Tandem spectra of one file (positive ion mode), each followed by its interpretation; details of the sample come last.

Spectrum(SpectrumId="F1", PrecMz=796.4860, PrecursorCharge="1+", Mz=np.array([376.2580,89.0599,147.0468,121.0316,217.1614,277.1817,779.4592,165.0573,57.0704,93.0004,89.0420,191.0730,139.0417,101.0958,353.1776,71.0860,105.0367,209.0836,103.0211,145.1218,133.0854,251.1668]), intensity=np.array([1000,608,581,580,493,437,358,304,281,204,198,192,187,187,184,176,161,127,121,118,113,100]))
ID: Losses from the precursor: NH3 to 779.4592. By mass alone: 89.0599 C4H9O2+, 71.0860 C5H11+, 57.0704 C4H9+. Commonly read as 89.0599 (polyethylene glycol unit), though other structures fit. No formula scored well. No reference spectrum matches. tR 1041 s.

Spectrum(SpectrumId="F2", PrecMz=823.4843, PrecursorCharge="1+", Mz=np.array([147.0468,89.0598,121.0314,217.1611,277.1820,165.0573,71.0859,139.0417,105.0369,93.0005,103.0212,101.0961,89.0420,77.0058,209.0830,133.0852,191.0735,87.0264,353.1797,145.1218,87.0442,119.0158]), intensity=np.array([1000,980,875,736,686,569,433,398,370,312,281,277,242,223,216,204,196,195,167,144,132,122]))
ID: By mass alone: 101.0961 C6H13O+, 89.0598 C4H9O2+, 87.0442 C4H7O2+, 71.0859 C5H11+. Commonly read as 89.0598 (polyethylene glycol unit), though other structures fit. No formula scored well. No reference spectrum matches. tR 1038 s.

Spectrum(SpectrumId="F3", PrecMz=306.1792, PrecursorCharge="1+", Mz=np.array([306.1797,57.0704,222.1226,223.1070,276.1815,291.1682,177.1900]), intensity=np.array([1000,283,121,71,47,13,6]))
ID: Ranked ion formulas (unconfirmed): C16H24N3O3+ (91% of fragment height). The first would be C16H23N3O3 as [M+H]+. Assuming C16H24N3O3+: fragments: 223.1070 C11H15N2O3+, 222.1226 C11H16N3O2+, 57.0704 C4H9+. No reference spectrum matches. tR 1030 s.

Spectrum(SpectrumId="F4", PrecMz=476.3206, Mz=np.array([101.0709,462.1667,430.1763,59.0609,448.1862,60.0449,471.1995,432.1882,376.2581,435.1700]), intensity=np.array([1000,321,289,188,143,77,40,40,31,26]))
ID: By mass alone: 101.0709 C4H9N2O+, 60.0449 C2H6NO+, 59.0609 C2H7N2+. No formula scored well. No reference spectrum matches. tR 1033 s.

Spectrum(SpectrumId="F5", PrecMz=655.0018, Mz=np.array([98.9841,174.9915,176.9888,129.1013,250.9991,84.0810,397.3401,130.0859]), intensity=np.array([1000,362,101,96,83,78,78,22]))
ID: Tentative composition C18H37Cl6O8P2+. What was isolated is the M+2 isotope of that ion. (p = 0.72). tR 1022 s.

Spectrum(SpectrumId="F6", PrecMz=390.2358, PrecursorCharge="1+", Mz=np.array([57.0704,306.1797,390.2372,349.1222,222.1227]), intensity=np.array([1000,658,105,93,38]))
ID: By mass alone: 57.0704 C4H9+. Ranked ion formulas (unconfirmed): C21H32N3O4+ (87% of fragment height). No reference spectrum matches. tR 1031 s.

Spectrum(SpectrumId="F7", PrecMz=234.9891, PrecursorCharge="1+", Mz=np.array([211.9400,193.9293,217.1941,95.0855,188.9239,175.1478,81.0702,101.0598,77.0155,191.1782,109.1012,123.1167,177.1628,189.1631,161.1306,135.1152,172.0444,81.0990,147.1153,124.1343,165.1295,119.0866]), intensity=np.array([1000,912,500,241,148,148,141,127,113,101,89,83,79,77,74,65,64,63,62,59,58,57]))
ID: No formula scored well. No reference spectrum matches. tR 1024 s.

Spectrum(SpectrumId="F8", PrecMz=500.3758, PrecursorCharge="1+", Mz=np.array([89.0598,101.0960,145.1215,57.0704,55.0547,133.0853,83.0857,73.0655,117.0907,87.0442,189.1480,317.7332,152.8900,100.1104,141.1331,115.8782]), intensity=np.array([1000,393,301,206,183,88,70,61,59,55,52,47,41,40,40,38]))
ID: Likely CCCCOCCOCCOCCOCCOCCOCCOCCOCCOCCCC (C24H50O9, [M+NH4]+). (p = 0.72). tR 1039 s.
Peaks:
  m/z 55.0547 C4H7+
  m/z 57.0704 C4H9+ from *CCCC
  m/z 73.0655 C4H9O+ from *OCCCC
  m/z 83.0857 C6H11+
  m/z 87.0442 C4H7O2+
  m/z 89.0598 C4H9O2+
  m/z 101.0960 C6H13O+ from *CCOCCCC
  m/z 117.0907 C6H13O2+ from *OCCOCCCC
  m/z 133.0853 C6H13O3+
  m/z 145.1215 C8H17O2+ from *CCOCCOCCCC
  m/z 189.1480 C10H21O3+ from *CCOCCOCCOCCCC
Structure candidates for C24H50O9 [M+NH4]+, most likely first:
  CCCCOCCOCCOCCOCCOCCOCCOCCOCCOCCCC, p=72%
  something else, p=28%

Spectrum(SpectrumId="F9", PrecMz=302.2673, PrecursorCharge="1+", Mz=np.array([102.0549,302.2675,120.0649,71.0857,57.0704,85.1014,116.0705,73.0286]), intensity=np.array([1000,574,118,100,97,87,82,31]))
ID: [M+H]+ of C17H35NO3; a weak lead is CCCCCCCCCCCCCNC(C(=O)O)C(C)O or something close to it. (p = 0.61). tR 1011 s.
Peaks:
  m/z 57.0704 C4H9+
  m/z 71.0857 C5H11+
  m/z 85.1014 C6H13+
  m/z 102.0549 C4H8NO2+
  m/z 116.0705 C5H10NO2+
  m/z 120.0649 C4H10NO3+
  m/z 302.2675 precursor
Structure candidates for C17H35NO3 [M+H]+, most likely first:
  CCCCCCCCCCCCCNC(C(=O)O)C(C)O, p=61%
  something else, p=39%

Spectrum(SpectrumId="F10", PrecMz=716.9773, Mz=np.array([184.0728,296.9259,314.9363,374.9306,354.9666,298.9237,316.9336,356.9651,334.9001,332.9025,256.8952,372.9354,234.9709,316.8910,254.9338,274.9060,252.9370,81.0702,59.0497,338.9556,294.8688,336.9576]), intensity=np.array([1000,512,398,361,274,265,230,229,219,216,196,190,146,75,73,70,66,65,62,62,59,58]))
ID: By mass alone: 81.0702 C6H9+, 59.0497 C3H7O+. No formula scored well. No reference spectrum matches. tR 1024 s.

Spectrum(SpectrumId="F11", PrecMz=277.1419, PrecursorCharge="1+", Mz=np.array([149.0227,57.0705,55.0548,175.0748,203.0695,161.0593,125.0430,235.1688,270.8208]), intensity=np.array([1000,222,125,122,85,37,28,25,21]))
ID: Ion C16H21O4+, likely [M+H]+ of C16H20O4; structure open. (p = 0.72). tR 1020 s.
Peaks:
  m/z 55.0548 C4H7+
  m/z 57.0705 C4H9+
  m/z 149.0227 C8H5O3+
  m/z 175.0748 C11H11O2+
  m/z 203.0695 C12H11O3+ (loss of C4H10O)
Structure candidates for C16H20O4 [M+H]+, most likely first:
  Phthalic acid, isobutyl 2-methylallyl ester, C=C(C)COC(=O)c1ccccc1C(=O)OCC(C)C, p=9%
  C=C(C)COC(=O)c1ccccc1C(=O)OCCCC (in silico), p=4%
  something else, p=87%

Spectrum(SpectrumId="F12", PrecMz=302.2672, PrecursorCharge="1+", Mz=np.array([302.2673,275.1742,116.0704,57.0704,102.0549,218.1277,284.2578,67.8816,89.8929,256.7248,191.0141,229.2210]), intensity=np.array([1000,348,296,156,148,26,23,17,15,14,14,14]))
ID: Composition C17H36NO3+; not identified further. (p = 1.00). tR 1037 s.
Peaks:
  m/z 57.0704 C4H9+
  m/z 102.0549 C4H8NO2+
  m/z 116.0704 C5H10NO2+
  m/z 284.2578 C17H34NO2+ (loss of H2O)
  m/z 302.2673 precursor

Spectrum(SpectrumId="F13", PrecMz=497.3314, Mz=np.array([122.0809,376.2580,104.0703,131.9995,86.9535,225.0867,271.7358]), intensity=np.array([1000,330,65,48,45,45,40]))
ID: By mass alone: 122.0809 C4H12NO3+, 104.0703 C4H10NO2+. Ranked ion formulas (unconfirmed): C23H50N2O7P+ (85% of fragment height). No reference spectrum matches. tR 1034 s.

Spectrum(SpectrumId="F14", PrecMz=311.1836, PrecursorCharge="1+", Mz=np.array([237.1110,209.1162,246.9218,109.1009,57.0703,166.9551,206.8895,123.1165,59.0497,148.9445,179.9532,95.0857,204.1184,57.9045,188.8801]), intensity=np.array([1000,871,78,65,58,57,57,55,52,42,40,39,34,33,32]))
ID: Tentative composition C17H27O5+. (p = 0.81). tR 1022 s.
Peaks:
  m/z 57.0703 C4H9+
  m/z 59.0497 C3H7O+
  m/z 109.1009 C8H13+
  m/z 123.1165 C9H15+
  m/z 209.1162 C12H17O3+
  m/z 237.1110 C13H17O4+ (loss of C4H10O)

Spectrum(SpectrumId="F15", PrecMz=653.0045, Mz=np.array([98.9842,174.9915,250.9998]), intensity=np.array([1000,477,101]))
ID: Tentative composition C18H37Cl6O8P2+. Likely class: Organic phosphoric acids and derivatives. (p = 0.80). tR 1023 s.
Structure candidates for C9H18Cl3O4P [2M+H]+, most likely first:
  Tris(1-chloro-2-propyl)phosphate, CC(CCl)OP(=O)(OC(C)CCl)OC(C)CCl, p=12%
  Tris(3-chloropropyl) phosphate, O=P(OCCCCl)(OCCCCl)OCCCCl, p=8%
  Tris(2-chloropropyl) phosphate, CC(Cl)COP(=O)(OCC(C)Cl)OCC(C)Cl, p=8%
  bis(1-chloropropan-2-yl) 2-chloropropyl phosphate, CC(Cl)COP(=O)(OC(C)CCl)OC(C)CCl, p=4%
  something else, p=68%

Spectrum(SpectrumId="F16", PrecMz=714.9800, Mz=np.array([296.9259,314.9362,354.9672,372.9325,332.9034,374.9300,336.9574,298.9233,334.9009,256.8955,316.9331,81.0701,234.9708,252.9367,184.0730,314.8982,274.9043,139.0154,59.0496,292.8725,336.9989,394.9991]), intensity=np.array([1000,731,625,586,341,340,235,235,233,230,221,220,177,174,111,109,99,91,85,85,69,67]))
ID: By mass alone: 81.0701 C6H9+, 59.0496 C3H7O+. No formula scored well. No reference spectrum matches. tR 1024 s.

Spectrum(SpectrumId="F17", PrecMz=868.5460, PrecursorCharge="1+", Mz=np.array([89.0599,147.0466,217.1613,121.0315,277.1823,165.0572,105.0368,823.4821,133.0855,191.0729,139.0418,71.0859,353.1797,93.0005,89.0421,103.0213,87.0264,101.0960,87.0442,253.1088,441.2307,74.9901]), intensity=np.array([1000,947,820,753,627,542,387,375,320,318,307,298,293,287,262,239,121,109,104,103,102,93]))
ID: By mass alone: 101.0960 C6H13O+, 89.0599 C4H9O2+, 87.0442 C4H7O2+, 71.0859 C5H11+. Commonly read as 89.0599 (polyethylene glycol unit), though other structures fit. No formula scored well. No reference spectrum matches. tR 1037 s.

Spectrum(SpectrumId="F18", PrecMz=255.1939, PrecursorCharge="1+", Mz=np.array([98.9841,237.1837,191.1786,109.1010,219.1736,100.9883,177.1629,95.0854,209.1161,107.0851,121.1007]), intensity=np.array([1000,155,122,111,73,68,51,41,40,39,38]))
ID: Ion C15H27O3+, likely [M+H]+ of C15H26O3; structure open. Much of the strong signal is not assigned to this ion. tR 1020 s.

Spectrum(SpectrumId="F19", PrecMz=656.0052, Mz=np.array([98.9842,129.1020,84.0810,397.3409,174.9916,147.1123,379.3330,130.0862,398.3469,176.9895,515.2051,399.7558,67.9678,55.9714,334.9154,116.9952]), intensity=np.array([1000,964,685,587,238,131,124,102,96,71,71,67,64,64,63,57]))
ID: By mass alone: 147.1123 C6H15N2O2+, 130.0862 C6H12NO2+, 84.0810 C5H10N+. Commonly read as 84.0810 (lysine or pipecolate immonium), though other structures fit. No formula scored well. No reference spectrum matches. tR 1028 s.

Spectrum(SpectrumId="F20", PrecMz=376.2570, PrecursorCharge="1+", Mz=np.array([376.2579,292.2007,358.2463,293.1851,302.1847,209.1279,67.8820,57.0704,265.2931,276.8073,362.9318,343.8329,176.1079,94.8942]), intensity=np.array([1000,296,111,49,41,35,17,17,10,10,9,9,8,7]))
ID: [M+H]+ of C21H33N3O3; best candidate, uncertain: CC(C)(C)C(=O)Nc1cc(NC(=O)C(C)(C)C)cc(NC(=O)C(C)(C)C)c1. (p = 0.65). tR 1018 s.
Peaks:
  m/z 57.0704 C4H9+
  m/z 209.1279 C11H17N2O2+
  m/z 292.2007 C16H26N3O2+ (loss of C5H8O)
  m/z 293.1851 C16H25N2O3+ (loss of C5H9N)
  m/z 302.1847 C17H24N3O2+ (loss of C4H10O)
  m/z 358.2463 C21H32N3O2+ (loss of H2O)
  m/z 376.2579 precursor
Structure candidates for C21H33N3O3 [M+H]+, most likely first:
  CC(C)(C)C(=O)Nc1cc(NC(=O)C(C)(C)C)cc(NC(=O)C(C)(C)C)c1, p=65%
  CC(C)CC(=O)Nc1cc(NC(=O)C(C)(C)C)cc(NC(=O)C(C)(C)C)c1, p=4%
  something else, p=31%

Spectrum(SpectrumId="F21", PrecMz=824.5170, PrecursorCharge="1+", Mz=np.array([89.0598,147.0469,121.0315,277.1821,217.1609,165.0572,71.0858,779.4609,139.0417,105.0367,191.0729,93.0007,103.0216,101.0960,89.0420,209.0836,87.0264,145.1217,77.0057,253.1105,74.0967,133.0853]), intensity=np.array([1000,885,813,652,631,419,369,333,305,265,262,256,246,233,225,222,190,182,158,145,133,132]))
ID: Losses from the precursor: C2H7N to 779.4609. By mass alone: 89.0598 C4H9O2+, 74.0967 C4H12N+, 71.0858 C5H11+. Commonly read as 89.0598 (polyethylene glycol unit), though other structures fit. No formula scored well. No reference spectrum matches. tR 1041 s.

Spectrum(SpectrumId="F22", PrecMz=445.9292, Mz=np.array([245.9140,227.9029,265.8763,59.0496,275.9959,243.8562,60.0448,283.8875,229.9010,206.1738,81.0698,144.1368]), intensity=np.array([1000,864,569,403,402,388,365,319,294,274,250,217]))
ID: By mass alone: 81.0698 C6H9+, 60.0448 C2H6NO+, 59.0496 C3H7O+. No formula scored well. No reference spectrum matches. tR 1028 s.

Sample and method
Species: Postechiella marina
Instrument: Q Exactive Plus
Preparation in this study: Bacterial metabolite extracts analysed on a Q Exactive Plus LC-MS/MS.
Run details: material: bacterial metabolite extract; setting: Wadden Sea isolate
Dataset: microbeMASST submission MPI Bremen
Tags: Bacteria, Metabolite extract
